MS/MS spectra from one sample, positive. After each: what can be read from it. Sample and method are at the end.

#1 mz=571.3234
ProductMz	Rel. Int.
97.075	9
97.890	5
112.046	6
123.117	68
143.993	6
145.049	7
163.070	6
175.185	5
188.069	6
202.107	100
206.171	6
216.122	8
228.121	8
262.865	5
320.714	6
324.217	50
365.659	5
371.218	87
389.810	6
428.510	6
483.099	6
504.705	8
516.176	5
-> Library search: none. No formula scored well. By mass alone: 123.117 C9H15+, 97.075 C5H9N2+. Retention time: 7.5 min.

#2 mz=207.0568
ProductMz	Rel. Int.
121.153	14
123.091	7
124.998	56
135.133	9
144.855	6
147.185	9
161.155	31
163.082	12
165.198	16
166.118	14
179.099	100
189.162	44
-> The ion is C12H12ClO+. This scan alone may not settle the call. Some main peaks are unassigned, so the spectrum may be mixed. Retention time: 7.0 min.

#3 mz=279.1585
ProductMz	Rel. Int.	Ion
111.044	12	C6H7O2+
120.985	5
123.117	14	C9H15+
129.054	49	C6H9O3+
133.065	58	C9H9O+
149.023	21	C8H5O3+
151.075	7	C9H11O2+
151.115	7
163.111	7	C11H15O+
171.123	8
179.993	6
201.045	12
216.123	9
216.858	5
219.056	7
261.186	10
279.157	100	C16H23O4+ (precursor)
-> C16H23O4+; most likely C16H22O4 as [M+H]+. No structure assigned. (p = 0.90). Retention time: 7.2 min.
Candidates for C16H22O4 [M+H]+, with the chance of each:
- 0.22 Dibutyl phthalate, CCCCOC(=O)c1ccccc1C(=O)OCCCC
- 0.06 Diisobutyl phthalate, CC(C)COC(=O)c1ccccc1C(=O)OCC(C)C
- 0.72 other

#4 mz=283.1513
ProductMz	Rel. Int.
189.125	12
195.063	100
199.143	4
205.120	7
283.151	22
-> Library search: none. Ranked ion formulas (unconfirmed): C13H24NaO5+ (85% of fragment height). Retention time: 6.1 min.

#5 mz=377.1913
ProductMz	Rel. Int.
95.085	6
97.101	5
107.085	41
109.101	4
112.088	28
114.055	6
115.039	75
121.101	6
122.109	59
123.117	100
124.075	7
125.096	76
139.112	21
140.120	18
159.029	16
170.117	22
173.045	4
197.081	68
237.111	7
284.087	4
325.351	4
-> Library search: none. Ranked ion formulas (unconfirmed): C16H29N2O8+ (98% of fragment height). By mass alone: 123.117 C9H15+, 121.101 C9H13+, 115.039 C5H7O3+, 114.055 C5H8NO2+, 107.085 C8H11+, 95.085 C7H11+. Retention time: 7.0 min.

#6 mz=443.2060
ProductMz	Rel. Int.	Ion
105.070	6	C8H9+
111.044	9	C6H7O2+
119.085	25	C9H11+
129.055	26	C6H9O3+
133.065	37	C9H9O+
133.101	5	C10H13+
135.080	100	C9H11O+
149.060	10	C9H9O2+
163.075	5	C10H11O2+
179.070	8	C10H11O3+
309.132	8	C16H21O6+
443.205	21	C25H31O7+ (precursor)
-> Tentative composition C25H31O7+. (p = 0.70). Retention time: 7.2 min.

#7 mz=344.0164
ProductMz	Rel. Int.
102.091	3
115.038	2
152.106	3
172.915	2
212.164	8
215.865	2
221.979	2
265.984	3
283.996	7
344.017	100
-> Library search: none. No formula scored well. Losses from the precursor: C2H4O2 to 283.996. By mass alone: 115.038 C5H7O3+. Retention time: 6.2 min.

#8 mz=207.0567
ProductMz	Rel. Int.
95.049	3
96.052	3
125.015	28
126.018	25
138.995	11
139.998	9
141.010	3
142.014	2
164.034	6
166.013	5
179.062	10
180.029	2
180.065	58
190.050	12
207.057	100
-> Reads as calcium adduct ion (CaC6H16N2OCl+). (p = 0.58). Retention time: 6.8 min.

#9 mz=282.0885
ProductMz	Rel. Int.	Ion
91.859	15
125.015	33	C7H6Cl+
169.158	20
179.061	51	C11H12Cl+
197.153	40
207.057	100	C12H12ClO+
238.852	16
256.140	16
270.124	18
-> Tentative composition C14H17ClNO3+. (p = 0.71). Retention time: 7.5 min.

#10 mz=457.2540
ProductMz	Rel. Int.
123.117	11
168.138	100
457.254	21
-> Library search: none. Ranked ion formulas (unconfirmed): C22H37N2O8+ (86% of fragment height). By mass alone: 123.117 C9H15+. Retention time: 6.3 min.

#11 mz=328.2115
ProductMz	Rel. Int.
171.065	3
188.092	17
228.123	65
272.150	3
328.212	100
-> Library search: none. Ranked ion formulas (unconfirmed): C17H30NO5+ (94% of fragment height). If C17H30NO5+: fragment formulas: 272.150 C13H22NO5+, 228.123 C11H18NO4+, 188.092 C8H14NO4+, 171.065 C8H11O4+. Retention time: 5.9 min.

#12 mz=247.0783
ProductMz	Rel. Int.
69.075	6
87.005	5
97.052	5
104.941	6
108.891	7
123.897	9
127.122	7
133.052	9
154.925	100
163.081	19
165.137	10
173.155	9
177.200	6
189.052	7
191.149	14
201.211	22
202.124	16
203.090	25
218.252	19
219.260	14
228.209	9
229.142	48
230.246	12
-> The ion is C14H15O2S+. This scan alone may not settle the call. Some main peaks are unassigned, so the spectrum may be mixed. Retention time: 7.6 min.

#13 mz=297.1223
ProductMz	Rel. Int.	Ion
133.065	42	C9H9O+
209.078	4
255.113	70	C15H15N2O2+
269.129	7	C16H17N2O2+
297.123	100	C17H17N2O3+ (precursor)
-> C17H17N2O3+; most likely C17H16N2O3 as [M+H]+. No structure assigned. (p = 0.71). Retention time: 6.3 min.

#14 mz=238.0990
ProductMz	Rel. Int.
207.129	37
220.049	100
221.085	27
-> The ion is C13H17ClNO+. This scan alone may not settle the call. Some main peaks are unassigned, so the spectrum may be mixed. Retention time: 6.9 min.

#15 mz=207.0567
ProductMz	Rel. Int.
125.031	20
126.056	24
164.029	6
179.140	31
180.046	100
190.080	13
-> The ion is C12H12ClO+. This scan alone may not settle the call. Some main peaks are unassigned, so the spectrum may be mixed. Retention time: 6.8 min.

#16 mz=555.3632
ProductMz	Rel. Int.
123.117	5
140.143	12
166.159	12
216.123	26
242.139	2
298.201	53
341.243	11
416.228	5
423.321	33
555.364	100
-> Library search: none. Ranked ion formulas (unconfirmed): C29H51N2O8+ (100% of fragment height). Losses from the precursor: C5H8O4 to 423.321. By mass alone: 166.159 C11H20N+, 140.143 C9H18N+, 123.117 C9H15+. Retention time: 6.9 min.

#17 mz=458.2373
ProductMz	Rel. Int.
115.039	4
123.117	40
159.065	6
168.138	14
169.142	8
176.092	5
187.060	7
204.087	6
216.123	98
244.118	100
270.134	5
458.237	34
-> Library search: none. Ranked ion formulas (unconfirmed): C22H36NO9+ (86% of fragment height). By mass alone: 123.117 C9H15+. Retention time: 6.3 min.

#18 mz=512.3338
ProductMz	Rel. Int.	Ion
104.107	37	C5H14NO+
184.073	100	C5H15NO4P+
494.323	7	C24H49NO7P+
512.334	17	C24H51NO8P+ (precursor)
-> Tentatively the lipid LPC 16:0;O (C24H50NO8P, [M+H]+). (p = 0.99). Retention time: 7.6 min.

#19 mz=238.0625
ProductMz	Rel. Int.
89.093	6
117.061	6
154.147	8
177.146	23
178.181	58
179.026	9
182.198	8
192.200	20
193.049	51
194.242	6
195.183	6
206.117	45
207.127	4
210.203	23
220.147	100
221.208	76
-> The ion is C12H13ClNO2+. This scan alone may not settle the call. Some main peaks are unassigned, so the spectrum may be mixed. Retention time: 5.9 min.

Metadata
Species: Papio anubis
Mass spectrometer: LTQ Orbitrap Velos (Thermo Scientific)
Material: fetal cardiac tissue
Title: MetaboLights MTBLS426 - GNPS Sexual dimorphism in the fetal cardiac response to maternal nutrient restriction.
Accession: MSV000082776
